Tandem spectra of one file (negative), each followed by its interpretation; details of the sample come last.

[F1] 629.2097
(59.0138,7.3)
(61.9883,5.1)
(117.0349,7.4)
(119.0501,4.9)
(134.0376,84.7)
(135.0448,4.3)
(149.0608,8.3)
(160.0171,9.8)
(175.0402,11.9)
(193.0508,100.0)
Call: C28H37O16-; most likely C28H38O16 as [M-H]-. No structure assigned. CE 27.5.
Peaks: 193.0508 C10H9O4-; 175.0402 C10H7O3-; 149.0608 C9H9O2-; 135.0448 C8H7O2-; 134.0376 C8H6O2-•; 119.0501 C8H7O-; 117.0349 C8H5O-; 59.0138 C2H3O2-

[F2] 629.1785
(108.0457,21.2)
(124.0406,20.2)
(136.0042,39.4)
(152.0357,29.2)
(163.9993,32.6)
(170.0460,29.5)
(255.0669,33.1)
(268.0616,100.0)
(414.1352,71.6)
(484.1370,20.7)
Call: Fragments with one fitting formula: 124.0406 C6H6NO2-, 108.0457 C6H6NO-. Ranked ion formulas (unconfirmed): C33H29N2O11-, score 0.16. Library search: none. CE 27.5.

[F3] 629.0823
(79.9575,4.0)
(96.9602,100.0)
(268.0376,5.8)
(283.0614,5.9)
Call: Likely inorganic or metal-containing ion. CE 27.5.

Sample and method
Source given for the study: Scutellaria barbata
Mass spectrometer: Q Exactive
Data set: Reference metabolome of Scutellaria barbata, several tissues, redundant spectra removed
